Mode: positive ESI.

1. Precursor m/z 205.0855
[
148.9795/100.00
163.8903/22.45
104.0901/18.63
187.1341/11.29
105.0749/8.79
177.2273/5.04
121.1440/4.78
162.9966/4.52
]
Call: Best ion formula, uncertain: C12H13O3+. This scan alone may not settle the call. Much of the strong signal is not assigned to this ion. Retention time: 1479 s.

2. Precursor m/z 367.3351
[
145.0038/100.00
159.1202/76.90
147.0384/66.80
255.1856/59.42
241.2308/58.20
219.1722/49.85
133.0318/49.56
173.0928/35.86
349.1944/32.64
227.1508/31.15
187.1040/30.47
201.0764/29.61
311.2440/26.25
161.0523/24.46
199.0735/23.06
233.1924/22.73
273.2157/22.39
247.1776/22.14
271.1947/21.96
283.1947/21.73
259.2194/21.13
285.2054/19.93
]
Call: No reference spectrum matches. No confident formula. Retention time: 1521 s.

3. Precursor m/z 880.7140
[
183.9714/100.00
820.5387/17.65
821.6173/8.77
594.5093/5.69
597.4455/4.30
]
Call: Best ion formula, uncertain: C52H99NO7P+. This scan alone may not settle the call. Much of the strong signal is not assigned to this ion. Retention time: 1487 s.

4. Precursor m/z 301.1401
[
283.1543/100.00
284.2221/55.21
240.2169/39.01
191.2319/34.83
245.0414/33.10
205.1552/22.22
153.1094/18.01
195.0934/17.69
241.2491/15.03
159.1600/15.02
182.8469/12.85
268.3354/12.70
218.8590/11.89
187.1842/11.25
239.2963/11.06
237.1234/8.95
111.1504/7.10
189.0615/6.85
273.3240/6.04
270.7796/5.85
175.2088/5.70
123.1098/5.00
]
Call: Best ion formula, uncertain: C16H22NaO4+. This scan alone may not settle the call. Retention time: 1479 s.

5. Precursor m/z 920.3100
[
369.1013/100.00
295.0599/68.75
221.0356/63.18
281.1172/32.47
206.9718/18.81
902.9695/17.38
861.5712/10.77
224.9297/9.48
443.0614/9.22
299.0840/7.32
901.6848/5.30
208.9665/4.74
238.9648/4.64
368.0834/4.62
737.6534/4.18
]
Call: Reads as siloxane background ion. This scan alone may not settle the call. Estimated probability 0.93. Retention time: 1497 s.

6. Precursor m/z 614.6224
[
264.2686/100.00 [C18H34N+]
614.6235/17.37 [C42H80NO+ precursor]
]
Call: Probably Cer 42:1;O2, C42H83NO3, as [M+H-2H2O]+. Estimated probability 0.88. Retention time: 1516 s.

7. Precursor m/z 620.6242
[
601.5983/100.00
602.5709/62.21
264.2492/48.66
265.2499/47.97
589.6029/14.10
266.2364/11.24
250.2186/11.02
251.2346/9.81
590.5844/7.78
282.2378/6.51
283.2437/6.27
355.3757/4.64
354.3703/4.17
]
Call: Best ion formula, uncertain: C41H80NO2+. The selected precursor is its M+2 isotope peak. Retention time: 1493 s.

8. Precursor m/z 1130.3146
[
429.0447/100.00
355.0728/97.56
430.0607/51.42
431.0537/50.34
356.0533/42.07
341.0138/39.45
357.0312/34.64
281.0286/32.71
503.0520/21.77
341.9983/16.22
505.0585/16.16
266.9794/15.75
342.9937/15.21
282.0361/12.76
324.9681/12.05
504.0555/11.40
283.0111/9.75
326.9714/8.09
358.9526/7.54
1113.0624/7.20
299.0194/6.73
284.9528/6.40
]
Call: Reads as siloxane background ion. This scan alone may not settle the call. Estimated probability 0.93. Retention time: 1521 s.

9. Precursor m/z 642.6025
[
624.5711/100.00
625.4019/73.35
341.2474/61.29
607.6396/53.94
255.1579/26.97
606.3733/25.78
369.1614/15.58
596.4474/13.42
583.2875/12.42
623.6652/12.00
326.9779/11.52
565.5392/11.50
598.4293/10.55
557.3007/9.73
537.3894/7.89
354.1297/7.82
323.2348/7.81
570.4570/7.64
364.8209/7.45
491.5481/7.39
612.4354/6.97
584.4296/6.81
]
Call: Best ion formula, uncertain: C39H80NO5+. Retention time: 1504 s.

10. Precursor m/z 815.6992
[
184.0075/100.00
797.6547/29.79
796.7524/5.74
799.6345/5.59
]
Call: Best ion formula, uncertain: C47H96N2O6P+. This scan alone may not settle the call. Retention time: 1486 s.

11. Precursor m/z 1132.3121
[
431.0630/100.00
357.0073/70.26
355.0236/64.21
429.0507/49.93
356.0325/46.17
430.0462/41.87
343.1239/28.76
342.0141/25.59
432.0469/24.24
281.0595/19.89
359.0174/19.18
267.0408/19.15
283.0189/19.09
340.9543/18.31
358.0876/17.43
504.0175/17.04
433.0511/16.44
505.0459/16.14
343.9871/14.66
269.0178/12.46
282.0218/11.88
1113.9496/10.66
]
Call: Reads as siloxane background ion. This scan alone may not settle the call. Estimated probability 0.93. Retention time: 1526 s.

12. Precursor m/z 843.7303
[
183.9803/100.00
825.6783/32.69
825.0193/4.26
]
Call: The ion is C49H100N2O6P+. This scan alone may not settle the call. Retention time: 1504 s.

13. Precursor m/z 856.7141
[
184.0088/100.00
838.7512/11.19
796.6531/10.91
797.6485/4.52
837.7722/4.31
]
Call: Best ion formula, uncertain: C50H99NO7P+. This scan alone may not settle the call. Retention time: 1482 s.

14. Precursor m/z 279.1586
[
149.0233/100.00 [C8H5O3+]
]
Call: [M+H]+ of C16H22O4; a weak lead is Dibutyl phthalate, CCCCOC(=O)c1ccccc1C(=O)OCCCC or something close to it. Class: Benzene and substituted derivatives. Estimated probability 0.52. Retention time: 1525 s.
Possible structures for C16H22O4 [M+H]+ (probability): Dibutyl phthalate, CCCCOC(=O)c1ccccc1C(=O)OCCCC 52% | Diisobutyl phthalate, CC(C)COC(=O)c1ccccc1C(=O)OCC(C)C 7% | MEHP, CCCCC(CC)COC(=O)c1ccccc1C(=O)O 5% | something else 36%

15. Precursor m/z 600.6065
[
264.2686/100.00 [C18H34N+]
250.2531/23.14 [C17H32N+]
600.6085/22.38 [C41H78NO+ precursor]
]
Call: A weak lead: Cer 41:1;O2, C41H81NO3, [M+H-2H2O]+. Another ion of the same compound would help confirm this. Estimated probability 0.50. Retention time: 1494 s.

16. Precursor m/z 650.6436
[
632.6342/100.00 [C42H82NO2+]
284.2948/35.13 [C18H38NO+]
266.2844/16.44 [C18H36N+]
302.3053/8.76 [C18H40NO2+]
614.6236/6.95 [C42H80NO+]
]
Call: A weak lead: Cer 42:1;O2, C42H83NO3, [M+H]+. Estimated probability 0.67. Retention time: 1480 s.

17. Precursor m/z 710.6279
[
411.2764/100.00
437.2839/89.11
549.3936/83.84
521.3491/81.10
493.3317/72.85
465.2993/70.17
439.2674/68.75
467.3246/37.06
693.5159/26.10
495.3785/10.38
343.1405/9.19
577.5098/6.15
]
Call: The ion is C43H84NO6+. This scan alone may not settle the call. Much of the strong signal is not assigned to this ion. Retention time: 1514 s.

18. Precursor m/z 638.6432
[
620.6337/100.00 [C41H82NO2+]
284.2947/34.64 [C18H38NO+]
266.2844/16.50 [C18H36N+]
354.3731/14.66 [C23H48NO+]
302.3053/7.86 [C18H40NO2+]
602.6237/6.99 [C41H80NO+]
]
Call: Probably Cer 41:0;O2, C41H83NO3, as [M+H]+. Estimated probability 0.82. Retention time: 1509 s.

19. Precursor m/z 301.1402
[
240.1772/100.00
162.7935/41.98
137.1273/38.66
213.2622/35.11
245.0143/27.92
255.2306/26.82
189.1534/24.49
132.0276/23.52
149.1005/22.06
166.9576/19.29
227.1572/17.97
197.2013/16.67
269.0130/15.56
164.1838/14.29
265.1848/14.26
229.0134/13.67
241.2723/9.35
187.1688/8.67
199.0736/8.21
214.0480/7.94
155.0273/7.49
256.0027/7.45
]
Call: Best ion formula, uncertain: C16H22NaO4+. Much of the strong signal is not assigned to this ion. Retention time: 1512 s.

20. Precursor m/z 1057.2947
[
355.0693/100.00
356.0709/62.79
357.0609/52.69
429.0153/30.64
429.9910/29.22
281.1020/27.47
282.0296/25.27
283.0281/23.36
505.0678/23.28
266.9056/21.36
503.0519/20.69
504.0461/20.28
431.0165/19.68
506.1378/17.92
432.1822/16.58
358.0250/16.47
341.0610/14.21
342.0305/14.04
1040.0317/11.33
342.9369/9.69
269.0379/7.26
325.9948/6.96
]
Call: Reads as siloxane background ion. This scan alone may not settle the call. Estimated probability 0.93. Retention time: 1500 s.

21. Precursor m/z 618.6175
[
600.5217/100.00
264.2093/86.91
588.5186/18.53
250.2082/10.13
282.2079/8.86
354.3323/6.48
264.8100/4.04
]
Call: The ion is C41H80NO2+. This scan alone may not settle the call. Much of the strong signal is not assigned to this ion. Retention time: 1490 s.

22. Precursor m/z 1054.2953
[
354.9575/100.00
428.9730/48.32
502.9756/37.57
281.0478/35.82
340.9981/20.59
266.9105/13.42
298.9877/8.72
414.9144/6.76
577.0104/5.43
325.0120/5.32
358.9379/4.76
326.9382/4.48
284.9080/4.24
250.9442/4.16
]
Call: Reads as siloxane background ion. This scan alone may not settle the call. Estimated probability 0.93. Retention time: 1499 s.

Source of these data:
Organism or sample type: Homo sapiens
Mass spectrometer: LTQ Velos ETD
Sample metadata: clinical group: undiagnosed disease network participant (proband or relative); material: blood plasma; method: LC-MS/MS lipidomics positive mode
Dataset: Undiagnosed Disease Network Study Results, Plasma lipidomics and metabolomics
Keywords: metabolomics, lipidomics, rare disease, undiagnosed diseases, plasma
